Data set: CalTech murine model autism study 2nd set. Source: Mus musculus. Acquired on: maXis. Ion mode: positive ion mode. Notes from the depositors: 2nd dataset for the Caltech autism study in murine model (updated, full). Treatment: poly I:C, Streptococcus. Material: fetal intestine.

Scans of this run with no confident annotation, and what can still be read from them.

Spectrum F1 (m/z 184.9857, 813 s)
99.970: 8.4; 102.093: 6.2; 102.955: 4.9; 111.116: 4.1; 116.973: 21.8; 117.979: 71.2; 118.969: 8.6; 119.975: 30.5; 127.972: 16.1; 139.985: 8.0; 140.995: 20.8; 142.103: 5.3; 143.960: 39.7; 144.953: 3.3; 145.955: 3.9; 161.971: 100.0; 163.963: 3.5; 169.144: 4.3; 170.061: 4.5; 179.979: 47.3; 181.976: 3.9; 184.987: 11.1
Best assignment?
Likely inorganic or metal-containing ion.

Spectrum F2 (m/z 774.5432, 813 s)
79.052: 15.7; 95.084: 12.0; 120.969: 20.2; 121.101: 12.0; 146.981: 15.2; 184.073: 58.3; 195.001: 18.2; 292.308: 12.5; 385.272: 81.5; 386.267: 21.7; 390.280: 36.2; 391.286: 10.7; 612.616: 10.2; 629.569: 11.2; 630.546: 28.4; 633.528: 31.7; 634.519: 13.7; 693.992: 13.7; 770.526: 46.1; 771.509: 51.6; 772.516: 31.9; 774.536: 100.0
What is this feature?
By mass alone: 121.101 C9H13+. Formula: undetermined. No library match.

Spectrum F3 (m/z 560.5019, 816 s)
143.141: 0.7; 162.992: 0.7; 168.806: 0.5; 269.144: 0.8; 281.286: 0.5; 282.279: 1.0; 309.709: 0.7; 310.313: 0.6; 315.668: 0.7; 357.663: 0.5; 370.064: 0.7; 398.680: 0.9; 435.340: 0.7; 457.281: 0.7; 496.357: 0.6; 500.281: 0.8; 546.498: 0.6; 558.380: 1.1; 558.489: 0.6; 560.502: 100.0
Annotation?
Ion formula C34H67NNaO3+; adduct and structure open. Another ion of the same compound would help confirm this.

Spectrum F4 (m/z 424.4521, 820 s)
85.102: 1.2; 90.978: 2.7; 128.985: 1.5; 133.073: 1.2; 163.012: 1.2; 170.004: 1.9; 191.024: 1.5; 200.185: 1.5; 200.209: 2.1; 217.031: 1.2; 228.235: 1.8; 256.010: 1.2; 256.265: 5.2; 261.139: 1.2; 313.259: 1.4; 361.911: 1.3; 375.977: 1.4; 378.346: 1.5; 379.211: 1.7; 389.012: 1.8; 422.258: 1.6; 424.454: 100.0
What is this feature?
Best ion formula, uncertain: C28H58NO+.

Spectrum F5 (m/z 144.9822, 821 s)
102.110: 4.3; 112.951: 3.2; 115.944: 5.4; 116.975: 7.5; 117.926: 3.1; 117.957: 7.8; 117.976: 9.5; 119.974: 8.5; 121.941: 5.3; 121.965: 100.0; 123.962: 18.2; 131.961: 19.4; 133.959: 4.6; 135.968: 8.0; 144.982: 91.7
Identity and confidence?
Likely inorganic or metal-containing ion.

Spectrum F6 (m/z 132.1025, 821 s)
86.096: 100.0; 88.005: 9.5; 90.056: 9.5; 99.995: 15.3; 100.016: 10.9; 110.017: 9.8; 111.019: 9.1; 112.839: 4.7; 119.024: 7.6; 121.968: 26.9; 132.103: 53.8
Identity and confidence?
Best ion formula, uncertain: C6H14NO2+. Class: Carboxylic acids and derivatives.
Ranked candidates for C6H13NO2 [M+H]+: Isoleucine, CCC(C)C(N)C(=O)O 0.15; none of these 0.85
Annotated peaks: 86.096 C5H12N+ (CH2O2 lost); 90.056 C3H8NO2+ (C3H6 lost); 132.103 C6H14NO2+ precursor

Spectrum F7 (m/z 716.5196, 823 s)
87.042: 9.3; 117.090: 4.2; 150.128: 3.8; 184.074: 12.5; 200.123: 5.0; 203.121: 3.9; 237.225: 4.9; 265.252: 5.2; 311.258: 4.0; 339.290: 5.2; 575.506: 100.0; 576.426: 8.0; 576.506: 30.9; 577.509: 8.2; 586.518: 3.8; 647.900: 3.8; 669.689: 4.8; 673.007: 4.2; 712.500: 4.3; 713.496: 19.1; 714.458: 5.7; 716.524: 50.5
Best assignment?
Best ion formula, uncertain: C39H75NO8P+.
Annotated peaks: 117.090 C6H13O2+; 265.252 C18H33O+; 311.258 C19H35O3+; 339.290 C21H39O3+; 575.506 C37H67O4+ (C2H8NO4P lost); 716.524 C39H75NO8P+ precursor

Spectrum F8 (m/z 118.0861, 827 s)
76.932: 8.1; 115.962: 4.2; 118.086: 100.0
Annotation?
Best ion formula, uncertain: C5H12NO2+. A better scan would help confirm this.

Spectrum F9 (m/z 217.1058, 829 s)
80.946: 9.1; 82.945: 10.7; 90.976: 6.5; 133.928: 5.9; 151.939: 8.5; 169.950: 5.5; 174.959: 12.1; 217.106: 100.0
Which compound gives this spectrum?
Likely inorganic or metal-containing ion. A better scan would help confirm this.

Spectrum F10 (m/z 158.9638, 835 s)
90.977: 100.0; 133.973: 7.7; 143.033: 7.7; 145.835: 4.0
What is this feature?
Likely inorganic or metal-containing ion.

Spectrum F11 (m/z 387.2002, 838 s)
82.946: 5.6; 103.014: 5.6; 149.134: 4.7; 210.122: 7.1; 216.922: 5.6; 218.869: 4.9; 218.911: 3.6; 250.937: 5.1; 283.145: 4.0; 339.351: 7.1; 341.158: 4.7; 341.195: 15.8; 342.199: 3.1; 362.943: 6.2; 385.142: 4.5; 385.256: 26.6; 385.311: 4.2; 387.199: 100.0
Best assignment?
Neutral losses: CH2O2 to 341.195, C2H6O to 341.158. Formula: undetermined. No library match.

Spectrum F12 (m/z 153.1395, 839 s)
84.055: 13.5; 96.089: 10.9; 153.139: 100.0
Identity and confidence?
Best ion formula, uncertain: C9H17N2+. A better scan would help confirm this.

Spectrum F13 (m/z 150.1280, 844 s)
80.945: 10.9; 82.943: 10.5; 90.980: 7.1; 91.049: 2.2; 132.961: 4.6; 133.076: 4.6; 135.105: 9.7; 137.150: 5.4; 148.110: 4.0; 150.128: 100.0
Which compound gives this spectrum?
Best ion formula, uncertain: C10H16N+. A better scan would help confirm this.

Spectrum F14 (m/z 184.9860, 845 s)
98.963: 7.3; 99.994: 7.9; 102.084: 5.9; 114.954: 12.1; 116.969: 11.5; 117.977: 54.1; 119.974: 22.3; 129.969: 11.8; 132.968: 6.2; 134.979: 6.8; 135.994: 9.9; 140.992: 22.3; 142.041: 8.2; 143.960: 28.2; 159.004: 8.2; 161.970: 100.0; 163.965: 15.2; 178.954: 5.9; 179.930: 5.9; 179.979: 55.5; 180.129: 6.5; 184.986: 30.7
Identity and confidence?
Likely inorganic or metal-containing ion.

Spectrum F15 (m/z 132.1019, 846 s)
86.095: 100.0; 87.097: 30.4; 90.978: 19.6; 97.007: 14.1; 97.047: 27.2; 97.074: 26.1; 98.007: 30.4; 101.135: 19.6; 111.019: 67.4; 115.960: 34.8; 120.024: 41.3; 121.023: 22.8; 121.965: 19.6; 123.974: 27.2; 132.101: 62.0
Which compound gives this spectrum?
Ion formula C6H14NO2+; adduct and structure open. A better scan would help confirm this. Much of the strong signal is not assigned to this ion.

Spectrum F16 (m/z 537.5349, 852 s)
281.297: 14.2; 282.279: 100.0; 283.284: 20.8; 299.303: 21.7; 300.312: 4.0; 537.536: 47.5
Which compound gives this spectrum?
Tentatively N-[2-(hexadecanoylamino)ethyl]hexadecanamide, CCCCCCCCCCCCCCCC(=O)NCCNC(=O)CCCCCCCCCCCCCCC or a related isomer (C34H68N2O2, [M+H]+). Class: Fatty Acyls. A better scan would help confirm this.
Ranked candidates for C34H68N2O2 [M+H]+: N-[2-(hexadecanoylamino)ethyl]hexadecanamide, CCCCCCCCCCCCCCCC(=O)NCCNC(=O)CCCCCCCCCCCCCCC 0.67; none of these 0.33
Annotated peaks: 282.279 C18H36NO+; 537.536 C34H69N2O2+ precursor

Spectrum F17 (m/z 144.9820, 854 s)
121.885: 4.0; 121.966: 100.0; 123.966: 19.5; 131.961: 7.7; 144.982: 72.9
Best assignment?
Likely inorganic or metal-containing ion.

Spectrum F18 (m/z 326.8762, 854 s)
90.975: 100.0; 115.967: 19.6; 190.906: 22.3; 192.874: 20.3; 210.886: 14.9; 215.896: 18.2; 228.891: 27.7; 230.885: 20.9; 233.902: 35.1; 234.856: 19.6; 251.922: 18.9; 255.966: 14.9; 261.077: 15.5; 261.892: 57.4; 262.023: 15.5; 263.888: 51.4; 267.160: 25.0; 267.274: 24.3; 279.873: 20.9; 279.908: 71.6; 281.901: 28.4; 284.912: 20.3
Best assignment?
Likely inorganic or metal-containing ion.

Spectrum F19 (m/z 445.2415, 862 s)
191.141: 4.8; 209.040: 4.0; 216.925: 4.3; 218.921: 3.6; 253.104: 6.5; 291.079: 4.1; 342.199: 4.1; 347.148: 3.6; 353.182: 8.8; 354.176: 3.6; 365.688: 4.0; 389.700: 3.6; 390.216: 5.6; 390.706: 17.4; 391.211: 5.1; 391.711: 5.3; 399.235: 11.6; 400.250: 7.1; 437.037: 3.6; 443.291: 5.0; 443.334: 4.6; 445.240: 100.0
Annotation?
Neutral losses: CH2O2 to 399.235, C3H9NO2 to 354.176. Formula: undetermined. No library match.

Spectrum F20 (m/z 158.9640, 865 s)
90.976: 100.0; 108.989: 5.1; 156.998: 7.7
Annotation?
Probably not a sample metabolite as such: salt cluster ion, C2H2O4Na3+. A better scan would help confirm this.

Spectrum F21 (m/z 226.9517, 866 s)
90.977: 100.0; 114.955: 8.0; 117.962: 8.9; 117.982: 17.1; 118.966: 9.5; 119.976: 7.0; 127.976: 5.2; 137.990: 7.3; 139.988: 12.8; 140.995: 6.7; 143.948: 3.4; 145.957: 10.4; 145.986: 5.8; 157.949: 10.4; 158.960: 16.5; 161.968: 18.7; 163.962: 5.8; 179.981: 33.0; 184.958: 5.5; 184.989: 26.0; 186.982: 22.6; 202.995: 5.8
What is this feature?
Likely inorganic or metal-containing ion.

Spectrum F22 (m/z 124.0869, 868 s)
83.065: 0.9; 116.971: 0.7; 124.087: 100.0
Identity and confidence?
Ion formula C6H10N3+; adduct and structure open. A better scan would help confirm this.
